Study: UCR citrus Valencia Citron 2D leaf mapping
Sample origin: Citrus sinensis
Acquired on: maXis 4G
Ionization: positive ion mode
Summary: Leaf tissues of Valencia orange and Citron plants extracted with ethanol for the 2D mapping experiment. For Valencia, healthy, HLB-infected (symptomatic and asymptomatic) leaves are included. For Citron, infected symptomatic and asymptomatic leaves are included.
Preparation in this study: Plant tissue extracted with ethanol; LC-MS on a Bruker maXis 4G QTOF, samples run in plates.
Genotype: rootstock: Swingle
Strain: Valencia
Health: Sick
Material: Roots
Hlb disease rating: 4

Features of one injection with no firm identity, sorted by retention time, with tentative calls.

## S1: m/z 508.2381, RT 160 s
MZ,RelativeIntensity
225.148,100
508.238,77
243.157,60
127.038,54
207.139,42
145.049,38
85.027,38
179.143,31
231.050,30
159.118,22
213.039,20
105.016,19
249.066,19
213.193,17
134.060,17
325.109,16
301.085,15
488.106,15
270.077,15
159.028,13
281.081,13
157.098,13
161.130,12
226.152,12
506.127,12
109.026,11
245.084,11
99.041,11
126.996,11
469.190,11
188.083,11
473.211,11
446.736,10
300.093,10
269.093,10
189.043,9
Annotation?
Tentative composition C22H38NO12+. This scan alone may not settle the call.

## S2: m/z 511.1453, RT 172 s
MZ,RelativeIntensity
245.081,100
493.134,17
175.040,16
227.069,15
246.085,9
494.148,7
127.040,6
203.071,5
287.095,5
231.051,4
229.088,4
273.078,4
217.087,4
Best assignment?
Tentative composition C23H27O13+. This ion alone may not settle the call. (p = 0.73).
Peak assignments: 127.040 = C6H7O3+; 175.040 = C10H7O3+; 203.071 = C12H11O3+; 231.051 = C9H11O7+; 245.081 = C14H13O4+; 493.134 = C23H25O12+ (H2O lost)

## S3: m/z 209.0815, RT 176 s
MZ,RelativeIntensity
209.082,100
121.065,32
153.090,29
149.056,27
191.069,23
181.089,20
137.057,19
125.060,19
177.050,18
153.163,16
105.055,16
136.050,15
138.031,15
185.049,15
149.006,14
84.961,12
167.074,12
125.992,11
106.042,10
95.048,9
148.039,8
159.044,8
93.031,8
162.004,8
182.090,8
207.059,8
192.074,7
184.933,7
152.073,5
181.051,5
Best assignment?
The ion is C11H13O4+.

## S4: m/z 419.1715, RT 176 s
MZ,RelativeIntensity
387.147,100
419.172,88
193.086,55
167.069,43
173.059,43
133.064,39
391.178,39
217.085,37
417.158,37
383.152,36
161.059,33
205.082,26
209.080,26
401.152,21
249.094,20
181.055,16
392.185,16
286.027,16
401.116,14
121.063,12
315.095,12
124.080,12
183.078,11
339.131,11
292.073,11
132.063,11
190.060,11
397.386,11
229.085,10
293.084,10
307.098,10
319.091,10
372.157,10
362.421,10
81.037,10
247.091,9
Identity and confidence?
Tentative composition C22H27O8+. This scan alone may not settle the call.

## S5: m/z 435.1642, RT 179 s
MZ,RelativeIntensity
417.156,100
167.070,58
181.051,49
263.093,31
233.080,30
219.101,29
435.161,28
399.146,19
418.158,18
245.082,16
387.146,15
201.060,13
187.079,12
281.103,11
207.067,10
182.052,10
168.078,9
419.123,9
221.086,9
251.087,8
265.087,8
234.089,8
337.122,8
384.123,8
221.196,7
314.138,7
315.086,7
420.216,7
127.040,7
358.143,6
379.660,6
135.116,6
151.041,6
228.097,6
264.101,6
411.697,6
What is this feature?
[M+H]+ of C22H26O9; best candidate, uncertain: Ciwujiatone, COc1cc(C(=O)C2COC(c3cc(OC)c(O)c(OC)c3)C2CO)cc(OC)c1O. Likely class: Furanoid lignans. (p = 0.57).
Candidates for C22H26O9 [M+H]+, with the chance of each: Ciwujiatone, COc1cc(C(=O)C2COC(c3cc(OC)c(O)c(OC)c3)C2CO)cc(OC)c1O 57%; other 43%
Peak assignments: 127.040 = C6H7O3+; 135.116 = C10H15+; 167.070 = C9H11O3+; 219.101 = C13H15O3+; 233.080 = C13H13O4+; 245.082 = C14H13O4+ (C8H14O5 lost); 263.093 = C14H15O5+ (C8H12O4 lost); 281.103 = C14H17O6+ (C8H10O3 lost); 315.086 = C17H15O6+ (C5H12O3 lost); 387.146 = C21H23O7+ (CH4O2 lost); 417.156 = C22H25O8+ (H2O lost); 435.161 = C22H27O9+ precursor

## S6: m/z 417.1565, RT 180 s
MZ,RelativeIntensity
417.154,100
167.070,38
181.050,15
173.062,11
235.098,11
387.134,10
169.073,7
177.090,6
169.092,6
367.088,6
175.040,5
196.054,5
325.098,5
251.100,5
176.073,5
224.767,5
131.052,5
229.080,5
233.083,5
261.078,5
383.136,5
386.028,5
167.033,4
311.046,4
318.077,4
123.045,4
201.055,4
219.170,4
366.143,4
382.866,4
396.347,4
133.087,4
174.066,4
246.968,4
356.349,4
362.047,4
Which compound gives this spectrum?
Small ions: 133.087 C6H13O3+, 123.045 C7H7O2+. No confident formula. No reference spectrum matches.

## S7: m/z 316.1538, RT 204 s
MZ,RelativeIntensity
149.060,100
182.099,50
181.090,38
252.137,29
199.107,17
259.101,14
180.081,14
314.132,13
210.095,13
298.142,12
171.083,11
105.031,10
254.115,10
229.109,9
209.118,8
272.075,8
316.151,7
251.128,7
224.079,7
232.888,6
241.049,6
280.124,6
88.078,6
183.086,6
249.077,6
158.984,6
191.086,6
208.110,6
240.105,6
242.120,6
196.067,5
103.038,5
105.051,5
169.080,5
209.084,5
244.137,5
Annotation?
Tentative composition C18H22NO4+. This scan alone may not settle the call.

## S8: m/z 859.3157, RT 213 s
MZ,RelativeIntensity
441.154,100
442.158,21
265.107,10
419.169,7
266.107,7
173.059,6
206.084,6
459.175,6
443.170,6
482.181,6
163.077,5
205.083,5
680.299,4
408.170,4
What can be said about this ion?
Tentative composition C44H52NaO16+. (p = 0.62).
Peak assignments: 173.059 = C11H9O2+; 205.083 = C10H14NaO3+; 265.107 = C14H17O5+; 459.175 = C35H23O+

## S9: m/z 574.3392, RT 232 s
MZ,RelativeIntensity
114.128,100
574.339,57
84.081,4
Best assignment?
Tentative composition C33H44N5O4+. Likely class: Carboxylic acids and derivatives. (p = 0.60).
Candidates for C33H43N5O4 [M+H]+, with the chance of each: CCC(C)C(C(=O)NC1C(=O)NC(Cc2c[nH]c3ccccc23)C(=O)NC=Cc2ccc(cc2)OC1C(C)C)N(C)C 33%; CC(C)CC(C(=O)NC1C(=O)NC(Cc2c[nH]c3ccccc23)C(=O)NC=Cc2ccc(cc2)OC1C(C)C)N(C)C 21%; other 46%
Peak assignments: 84.081 = C5H10N+; 114.128 = C7H16N+; 574.339 = C33H44N5O4+ precursor

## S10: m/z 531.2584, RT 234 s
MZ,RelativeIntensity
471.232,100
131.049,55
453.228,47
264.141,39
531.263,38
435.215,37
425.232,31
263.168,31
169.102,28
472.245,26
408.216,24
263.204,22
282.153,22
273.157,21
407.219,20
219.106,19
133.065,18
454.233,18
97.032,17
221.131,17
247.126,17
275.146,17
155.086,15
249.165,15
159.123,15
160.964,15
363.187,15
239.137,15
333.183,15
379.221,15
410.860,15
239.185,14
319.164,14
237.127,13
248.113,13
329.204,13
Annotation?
Tentative composition C29H39O9+. This scan alone may not settle the call. Some main peaks are unassigned, so the spectrum may be mixed.

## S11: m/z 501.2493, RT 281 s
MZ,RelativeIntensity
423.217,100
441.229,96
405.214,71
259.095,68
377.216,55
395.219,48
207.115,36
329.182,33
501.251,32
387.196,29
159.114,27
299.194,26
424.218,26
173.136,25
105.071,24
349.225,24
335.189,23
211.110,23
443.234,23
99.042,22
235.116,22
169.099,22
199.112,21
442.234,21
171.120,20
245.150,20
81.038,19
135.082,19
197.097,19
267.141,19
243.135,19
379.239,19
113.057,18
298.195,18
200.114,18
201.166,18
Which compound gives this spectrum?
Mass differences fit C2H4O2 to 441.229. No confident formula. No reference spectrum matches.

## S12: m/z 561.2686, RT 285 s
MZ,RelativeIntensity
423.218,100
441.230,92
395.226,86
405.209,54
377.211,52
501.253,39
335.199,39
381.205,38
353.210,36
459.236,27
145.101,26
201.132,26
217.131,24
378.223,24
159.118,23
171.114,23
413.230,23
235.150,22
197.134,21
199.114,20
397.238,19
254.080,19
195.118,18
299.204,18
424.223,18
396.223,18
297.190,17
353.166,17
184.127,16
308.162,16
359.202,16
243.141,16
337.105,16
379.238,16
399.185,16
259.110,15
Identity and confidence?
Mass differences fit C6H12O6 to 381.205. Small ions: 145.101 C11H13+. No confident formula. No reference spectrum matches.

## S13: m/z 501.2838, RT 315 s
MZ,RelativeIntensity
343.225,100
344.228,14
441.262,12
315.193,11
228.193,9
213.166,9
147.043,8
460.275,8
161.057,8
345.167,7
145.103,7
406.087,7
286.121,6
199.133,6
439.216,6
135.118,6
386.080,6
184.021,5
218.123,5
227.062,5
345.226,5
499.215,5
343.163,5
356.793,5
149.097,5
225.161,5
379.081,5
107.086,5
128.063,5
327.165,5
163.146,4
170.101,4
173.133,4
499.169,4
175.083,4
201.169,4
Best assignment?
Tentative composition C27H42NaO7+. (p = 0.60).
Peak assignments: 107.086 = C8H11+; 161.057 = C8H10NaO2+; 173.133 = C13H17+; 199.133 = C11H19O3+; 315.193 = C18H28NaO3+ (C9H14O4 lost); 343.225 = C20H32NaO3+ (C7H10O4 lost); 345.167 = C18H26NaO5+ (C9H16O2 lost); 441.262 = C25H38NaO5+ (C2H4O2 lost)

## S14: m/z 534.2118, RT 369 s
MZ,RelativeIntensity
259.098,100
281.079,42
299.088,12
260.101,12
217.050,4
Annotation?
Tentative composition C30H32NO8+. (p = 0.68).
Peak assignments: 217.050 = C12H9O4+; 259.098 = C15H15O4+

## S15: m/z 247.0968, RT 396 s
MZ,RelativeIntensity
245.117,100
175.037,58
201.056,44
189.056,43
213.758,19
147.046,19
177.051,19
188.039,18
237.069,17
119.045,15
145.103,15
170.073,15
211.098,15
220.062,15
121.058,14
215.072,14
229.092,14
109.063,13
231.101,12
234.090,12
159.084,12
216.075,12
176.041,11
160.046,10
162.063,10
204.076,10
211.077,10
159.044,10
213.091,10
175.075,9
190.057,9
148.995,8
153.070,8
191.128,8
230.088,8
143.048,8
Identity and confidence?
Tentative composition C14H15O4+.

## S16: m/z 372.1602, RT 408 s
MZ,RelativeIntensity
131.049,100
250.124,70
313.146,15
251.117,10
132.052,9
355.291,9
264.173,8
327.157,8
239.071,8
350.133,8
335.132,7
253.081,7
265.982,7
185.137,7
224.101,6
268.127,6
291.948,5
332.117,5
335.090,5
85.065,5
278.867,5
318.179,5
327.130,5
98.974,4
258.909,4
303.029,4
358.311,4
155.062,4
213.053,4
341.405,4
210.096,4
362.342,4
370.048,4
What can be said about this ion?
Tentative composition C24H22NO3+. (p = 0.60).
Peak assignments: 85.065 = C5H9O+; 131.049 = C9H7O+; 239.071 = C15H11O3+ (C9H11N lost); 250.124 = C17H16NO+ (C7H6O2 lost); 313.146 = C22H19NO+•
